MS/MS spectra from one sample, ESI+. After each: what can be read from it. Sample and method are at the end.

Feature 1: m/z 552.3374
59.0488   36
73.9657   25
87.0438   999 [C4H7O2+]
89.0594   608 [C4H9O2+]
91.0540   268 [C7H7+]
103.0746   66 [C5H11O2+]
107.0695   56 [C4H11O3+]
113.0588   38
119.0189   23
121.0633   23
124.9612   23
131.0701   252 [C6H11O3+]
133.0859   332 [C6H13O3+]
175.0967   116 [C8H15O4+]
177.1110   35
311.8404   23
434.7321   24
534.3981   24
-> C26H50NO11+; most likely C26H46O11 as [M+NH4]+. No structure assigned. Eluted at 689 s.
Possible structures for C26H46O11 [M+NH4]+ (probability): OCCOCCOCCOCCOCCOCCOCCOCCOCCOCCOc1ccccc1 (0.16); OCCOCCOCCOCCOCCOCCOCCOCCOCCOCC(O)c1ccccc1 (0.05); OCCOCCOCCOCCOCCOCCOCCOCCOCCOCOCc1ccccc1 (in silico) (0.04); other (0.75)

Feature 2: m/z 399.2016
58.0146   41
59.0490   247 [C3H7O+]
83.1198   46
88.9350   48
99.9543   44
116.0883   41
129.0812   43
134.0089   45
149.0233   999 [C8H5O3+]
151.8976   45
207.0655   550 [C11H11O4+]
323.1495   387
-> C20H31O8+; most likely C20H30O8 as [M+H]+. No structure assigned. Likely class: Benzene and substituted derivatives. Eluted at 749 s.
Possible structures for C20H30O8 [M+H]+ (probability): bis[2-(2-hydroxypropoxy)propyl] benzene-1,4-dicarboxylate, CC(O)COC(C)COC(=O)c1ccc(C(=O)OCC(C)OCC(C)O)cc1 (0.20); CC(O)COCC(C)OC(=O)c1ccc(C(=O)OC(C)COCC(C)O)cc1 (0.08); bis[3-(3-hydroxypropoxy)propyl] benzene-1,4-dicarboxylate, O=C(OCCCOCCCO)c1ccc(C(=O)OCCCOCCCO)cc1 (0.06); bis[3-(3-hydroxypropoxy)propyl] benzene-1,3-dicarboxylate, O=C(OCCCOCCCO)c1cccc(C(=O)OCCCOCCCO)c1 (0.05); other (0.61)

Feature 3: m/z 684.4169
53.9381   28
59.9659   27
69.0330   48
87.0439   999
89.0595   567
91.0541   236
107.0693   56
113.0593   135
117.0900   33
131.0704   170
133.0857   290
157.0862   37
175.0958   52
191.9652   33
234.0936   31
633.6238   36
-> Low-mass fragments fit 133.0857 C6H13O3+, 131.0704 C6H11O3+, 113.0593 C6H9O2+, 91.0541 C7H7+, 89.0595 C4H9O2+, 87.0439 C4H7O2+. Eluted at 723 s.

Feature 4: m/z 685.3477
74.0598   69 [C3H8NO+]
107.0489   44 [C7H7O+]
135.0802   999 [C9H11O+]
156.0654   65 [C7H10NO3+]
161.0958   67 [C11H13O+]
173.0958   150 [C12H13O+]
191.1053   21
208.1342   29
234.1122   50 [C13H16NO3+]
246.1106   24
250.1065   43 [C13H16NO4+]
267.1376   52 [C18H19O2+]
290.1384   158 [C16H20NO4+]
384.1797   228 [C22H26NO5+]
457.2356   42 [C30H33O4+]
551.2746   42 [C31H39N2O7+]
685.3443   40 [C40H49N2O8+ precursor]
-> C40H49N2O8+; most likely C40H48N2O8 as [M+H]+. No structure assigned. Likely class: Benzene and substituted derivatives. Eluted at 775 s.
Possible structures for C40H48N2O8 [M+H]+ (probability): CC(C)(c1ccc(O)cc1)c1ccc(OCC(O)CNC(=O)CCC(=O)NCC(O)COc2ccc(C(C)(C)c3ccc(O)cc3)cc2)cc1 (in silico) (0.22); other (0.78)

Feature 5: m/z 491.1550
77.9275   29
84.9654   27
149.0232   999 [C8H5O3+]
175.0383   48 [C10H7O3+]
193.0494   940 [C10H9O4+]
214.9387   25
227.0518   45
227.7819   28
255.0869   72
281.1018   735 [C14H17O6+]
331.2231   41
341.0651   339 [C18H13O7+]
359.0753   135 [C18H15O8+]
385.0916   426 [C20H17O8+]
429.1171   286 [C22H21O9+ (loss of C2H6O2)]
431.9470   25
473.1461   86
473.2845   53
-> Tentatively O=C(OCCO)c1ccc(C(=O)OCCOC(=O)c2ccc(C(=O)OCCOCCO)cc2)cc1 or a related isomer (C24H26O11, [M+H]+). Likely class: Carboxylic acids and derivatives. Eluted at 716 s.
Possible structures for C24H26O11 [M+H]+ (probability): O=C(OCCO)c1ccc(C(=O)OCCOC(=O)c2ccc(C(=O)OCCOCCO)cc2)cc1 (0.24); other (0.76)

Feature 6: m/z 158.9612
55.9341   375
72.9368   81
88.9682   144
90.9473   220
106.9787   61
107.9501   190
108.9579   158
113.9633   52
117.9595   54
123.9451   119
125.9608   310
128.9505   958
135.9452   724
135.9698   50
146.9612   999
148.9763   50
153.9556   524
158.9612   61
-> Likely inorganic or metal-containing ion. Eluted at 818 s.

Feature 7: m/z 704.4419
89.0592   121 [C4H9O2+]
110.0627   39
121.1009   40
132.0609   41
139.1112   70 [C9H15O+]
211.1313   45
221.8858   39
229.1435   999 [C12H21O4+]
232.1796   42
257.2104   39
273.1687   103 [C14H25O5+]
313.1649   41 [C16H25O6+]
317.1956   73 [C16H29O6+]
446.0778   46
483.3210   53
526.2018   53
546.7618   42
605.9656   44
-> C32H66NO15+; most likely C32H62O15 as [M+NH4]+. No structure assigned. Eluted at 747 s.
Possible structures for C32H62O15 [M+NH4]+ (probability): O=C(O)CCCCCCCCC(=O)OCCOCCOCCOCCOCCOCCOCCOCCOCCOCCOCCO (in silico) (0.12); O=C(CCCCCCCCC(=O)OCCOCCOCCOCCOCCOCCO)OCCOCCOCCOCCOCCO (in silico) (0.04); other (0.84)

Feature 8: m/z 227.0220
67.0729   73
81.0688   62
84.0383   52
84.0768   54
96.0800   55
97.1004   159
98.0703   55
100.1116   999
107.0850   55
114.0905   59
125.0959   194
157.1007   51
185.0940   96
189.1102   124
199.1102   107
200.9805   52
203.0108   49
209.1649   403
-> No annotation. Eluted at 774 s.

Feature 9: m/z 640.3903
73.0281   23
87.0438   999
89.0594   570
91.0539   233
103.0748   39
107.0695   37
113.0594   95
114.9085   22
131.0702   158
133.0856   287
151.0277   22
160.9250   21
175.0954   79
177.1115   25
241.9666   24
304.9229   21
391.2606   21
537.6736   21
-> Tentative formulas, best first: C30H58NO13+ (71% of fragment height). Top candidate: [M+NH4]+ of C30H54O13. Assuming C30H58NO13+: main product ions: 175.0954 C8H15O4+, 133.0856 C6H13O3+, 131.0702 C6H11O3+, 113.0594 C6H9O2+, 91.0539 C7H7+, 89.0594 C4H9O2+, 87.0438 C4H7O2+. Eluted at 713 s.

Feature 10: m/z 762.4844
61.9745   40
63.8875   35
87.0434   36
88.9647   38
89.0595   152 [C4H9O2+]
125.0958   46 [C8H13O+]
133.0854   63 [C6H13O3+]
142.1516   37
197.1178   73 [C11H17O3+]
215.1278   999 [C11H19O4+]
259.1533   162 [C13H23O5+]
263.1191   39
280.1407   41
303.1812   71
315.6842   39
376.1648   60
377.1586   44 [C20H25O7+]
650.5322   40
-> C35H72NO16+; most likely C35H68O16 as [M+NH4]+. No structure assigned. Eluted at 696 s.

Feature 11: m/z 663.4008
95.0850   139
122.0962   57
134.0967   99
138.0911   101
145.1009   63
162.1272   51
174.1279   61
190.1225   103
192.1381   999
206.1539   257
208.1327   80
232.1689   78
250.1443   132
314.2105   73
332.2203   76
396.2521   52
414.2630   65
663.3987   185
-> Low-mass fragments fit 174.1279 C12H16N+, 162.1272 C11H16N+, 145.1009 C11H13+, 138.0911 C8H12NO+, 122.0962 C8H12N+, 95.0850 C7H11+. Eluted at 763 s.

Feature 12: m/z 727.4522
72.9427   42
79.8977   42
89.0589   40
94.0413   40
212.1631   118
243.8131   48
354.9492   42
359.9391   38
389.9139   64
399.9607   42
404.3061   46
417.8608   52
556.0375   47
622.1187   49
691.4204   110
709.4415   478 [C41H61N2O8+ (loss of H2O)]
727.4529   999 [C41H63N2O9+ precursor]
-> C41H63N2O9+; most likely C41H62N2O9 as [M+H]+. No structure assigned. A better scan would help confirm this. Eluted at 768 s.

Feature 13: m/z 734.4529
89.0595   129 [C4H9O2+]
97.1010   36
125.0960   55 [C8H13O+]
133.0857   70 [C6H13O3+]
189.1120   21
197.1172   50 [C11H17O3+]
215.1276   999 [C11H19O4+]
216.1306   27
241.1432   53 [C13H21O4+]
259.1538   152 [C13H23O5+]
303.1801   55 [C15H27O6+]
-> C33H68NO16+; most likely C33H64O16 as [M+NH4]+. No structure assigned. Eluted at 696 s.

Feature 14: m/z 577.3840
63.0543   18
122.1346   19
127.0651   21
135.8536   19
170.1536   202 [C10H20NO+]
267.3303   21
301.0804   20
306.7121   21
422.6569   22
437.3003   278 [C24H41N2O5+]
440.8339   22
452.8578   22
461.3371   52 [C27H45N2O4+]
480.3996   20
541.3632   75 [C32H49N2O5+ (loss of 2 H2O)]
559.3735   542 [C32H51N2O6+ (loss of H2O)]
577.3837   999 [C32H53N2O7+ precursor]
-> Best ion formula, uncertain: C32H53N2O7+. Eluted at 683 s.

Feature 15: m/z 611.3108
53.8957   39
62.9804   38
107.0478   67
135.0802   999 [C9H11O+]
166.1116   39
167.2138   38
173.0937   103
175.2174   37
214.1961   40
226.0034   37
234.1111   224 [C13H16NO3+]
267.1367   234 [C18H19O2+]
302.1724   100
340.1871   91
490.8021   39
507.4317   44
546.5172   42
611.3101   306 [C37H43N2O6+ precursor]
-> Best ion formula, uncertain: C37H43N2O6+. Eluted at 802 s.

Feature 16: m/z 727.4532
87.0439   155 [C4H7O2+]
89.0597   78
91.0533   40 [C7H7+]
113.0586   30 [C6H9O2+]
131.0702   28 [C6H11O3+]
133.0848   51
212.1642   166 [C12H22NO2+]
248.1991   30
501.3271   52
519.3378   39
627.3957   32
673.4130   41
674.4160   32
691.4324   254 [C41H59N2O7+ (loss of 2 H2O)]
692.4396   81 [C41H60N2O7+•]
709.4427   571 [C41H61N2O8+ (loss of H2O)]
710.4442   308
727.4531   999 [C41H63N2O9+ precursor]
-> C41H63N2O9+; most likely C41H62N2O9 as [M+H]+. No structure assigned. Eluted at 734 s.

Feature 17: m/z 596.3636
65.9476   38
87.0437   999 [C4H7O2+]
89.0594   547 [C4H9O2+]
91.0539   275 [C7H7+]
103.0752   92 [C5H11O2+]
113.0594   39
131.0698   154 [C6H11O3+]
133.0857   320 [C6H13O3+]
175.0965   86 [C8H15O4+]
304.0115   40
365.3868   37
392.0660   39
396.2825   40
421.2861   37
480.6715   44
540.2681   40
563.3612   38
571.5175   39
-> Best ion formula, uncertain: C28H54NO12+. Eluted at 702 s.

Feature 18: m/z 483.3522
59.0489   999 [C3H7O+]
83.0497   48 [C5H7O+]
115.0752   61 [C6H11O2+]
116.0368   49
117.0906   534 [C6H13O2+]
142.0777   51
160.1253   49
164.8848   43
173.8280   49
175.1330   54 [C9H19O3+]
210.8251   50
226.0896   46
226.2557   47
234.2613   50
247.9118   48
257.1899   60 [C18H25O+]
317.8937   54
321.7638   50
-> Tentatively PPG (8), CC(O)COC(C)COC(C)COC(C)COC(C)COC(C)COC(C)COC(C)CO (C24H50O9, [M+H]+). Likely class: Organooxygen compounds. Eluted at 769 s.
Possible structures for C24H50O9 [M+H]+ (probability): PPG (8), CC(O)COC(C)COC(C)COC(C)COC(C)COC(C)COC(C)COC(C)CO (0.61); other (0.39)

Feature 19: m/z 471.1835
195.0626   461 [C8H12NaO4+]
213.0732   372 [C8H14NaO5+]
281.0992   999 [C12H18NaO6+]
299.1098   568 [C12H20NaO7+]
367.1359   362 [C16H24NaO8+]
385.1466   313 [C16H26NaO9+ (loss of C4H6O2)]
471.1832   220 [C20H32NaO11+ precursor]
-> Likely CC(O)CC(=O)OC(C)CC(=O)OC(C)CC(=O)OC(C)CC(=O)OC(C)CC(=O)O (C20H32O11, [M+Na]+). Likely class: Carboxylic acids and derivatives. Eluted at 691 s.
Possible structures for C20H32O11 [M+Na]+ (probability): CC(O)CC(=O)OC(C)CC(=O)OC(C)CC(=O)OC(C)CC(=O)OC(C)CC(=O)O (0.78); other (0.22)

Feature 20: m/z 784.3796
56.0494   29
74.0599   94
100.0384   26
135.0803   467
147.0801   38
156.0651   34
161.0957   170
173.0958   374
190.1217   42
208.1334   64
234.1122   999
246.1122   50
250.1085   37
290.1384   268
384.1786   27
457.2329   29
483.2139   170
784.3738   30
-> Low-mass fragments fit 135.0803 C9H11O+, 74.0599 C3H8NO+. Eluted at 779 s.

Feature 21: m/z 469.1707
58.9376   25
59.0488   57 [C3H7O+]
99.0073   51 [C4H3O3+]
121.0753   90
133.0275   37
143.0335   29
149.0232   484 [C8H5O3+]
157.0493   125 [C7H9O4+]
189.0544   270 [C11H9O3+]
193.0492   999 [C10H9O4+]
207.0648   115 [C11H11O4+]
233.0813   99 [C13H13O4+]
251.0874   36
255.0862   258 [C12H15O6+]
295.1173   404 [C15H19O6+]
393.1192   51
445.8069   26
457.9049   24
-> C22H29O11+; most likely C22H28O11 as [M+H]+. No structure assigned. Eluted at 736 s.

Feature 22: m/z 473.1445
66.0109   34
98.0652   36
117.9817   37
131.0490   51 [C9H7O+]
135.0792   36
149.0232   942 [C8H5O3+]
161.9973   33
175.0394   171 [C10H7O3+]
193.0493   662 [C10H9O4+]
219.0645   84 [C12H11O4+]
237.0749   40 [C12H13O5+]
341.0658   707 [C18H13O7+]
355.0067   33
359.0769   537
385.0915   999 [C20H17O8+ (loss of C4H8O2)]
396.2425   37
429.1185   523 [C22H21O9+ (loss of C2H4O)]
473.1411   166 [C24H25O10+ precursor]
-> Tentatively O=C1OCCOCCOC(=O)c2cccc(c2)C(=O)OCCOCCOC(=O)c2cccc1c2 or a related isomer (C24H24O10, [M+H]+). Likely class: Carboxylic acids and derivatives. Eluted at 716 s.
Possible structures for C24H24O10 [M+H]+ (probability): O=C1OCCOCCOC(=O)c2ccc(cc2)C(=O)OCCOCCOC(=O)c2ccc1cc2 (0.30); O=C1OCCOCCOC(=O)c2cccc(c2)C(=O)OCCOCCOC(=O)c2cccc1c2 (0.10); O=C1OCCOCCOC(=O)c2ccccc2C(=O)OCCOCCOC(=O)c2ccccc21 (0.05); other (0.55)

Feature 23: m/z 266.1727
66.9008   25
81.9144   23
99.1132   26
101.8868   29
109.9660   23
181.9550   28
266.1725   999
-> Composition C13H25NNaO3+; not identified further. This ion alone may not settle the call. Eluted at 710 s.

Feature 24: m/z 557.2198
195.0627   429 [C8H12NaO4+]
199.1335   31
213.0732   209 [C8H14NaO5+]
281.0994   999 [C12H18NaO6+]
299.1099   417 [C12H20NaO7+]
367.1360   517 [C16H24NaO8+]
385.1465   254 [C16H26NaO9+]
453.1727   139 [C20H30NaO10+]
471.1824   106 [C20H32NaO11+ (loss of C4H6O2)]
557.2206   85 [C24H38NaO13+ precursor]
-> Likely CC(O)CC(=O)OC(C)CC(=O)OC(C)CC(=O)OC(C)CC(=O)OC(C)CC(=O)OC(C)CC(=O)O (C24H38O13, [M+Na]+). Likely class: Carboxylic acids and derivatives. Eluted at 793 s.
Possible structures for C24H38O13 [M+Na]+ (probability): CC(O)CC(=O)OC(C)CC(=O)OC(C)CC(=O)OC(C)CC(=O)OC(C)CC(=O)OC(C)CC(=O)O (0.79); other (0.21)

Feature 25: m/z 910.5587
80.0905   42
89.0596   142 [C4H9O2+]
98.0752   46
105.0546   41 [C4H9O3+]
125.0955   71 [C8H13O+]
133.0858   109 [C6H13O3+]
142.9447   44
168.8759   41
197.1185   53
215.1278   999 [C11H19O4+]
241.1436   77 [C13H21O4+]
259.1536   133 [C13H23O5+]
274.8375   69
378.0012   44
383.9917   50
413.0627   46
783.3795   47
828.5367   52
-> C41H84NO20+; most likely C41H80O20 as [M+NH4]+. No structure assigned. Eluted at 730 s.
Possible structures for C41H80O20 [M+NH4]+ (probability): O=C(O)CCCCCCCC(=O)OCCOCCOCCOCCOCCOCCOCCOCCOCCOCCOCCOCCOCCOCCOCCOCCO (in silico) (0.20); other (0.80)

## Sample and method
Source given for the study: environmental samples
Instrument: Q Exactive
Preparation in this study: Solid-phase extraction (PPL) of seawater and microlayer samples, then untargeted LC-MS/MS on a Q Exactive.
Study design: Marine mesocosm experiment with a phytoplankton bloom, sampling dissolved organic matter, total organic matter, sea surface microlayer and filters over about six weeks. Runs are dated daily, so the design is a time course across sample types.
Run details: material: sea surface microlayer; extract: solid-phase extraction (PPL); setting: seaspray mesocosm
Study: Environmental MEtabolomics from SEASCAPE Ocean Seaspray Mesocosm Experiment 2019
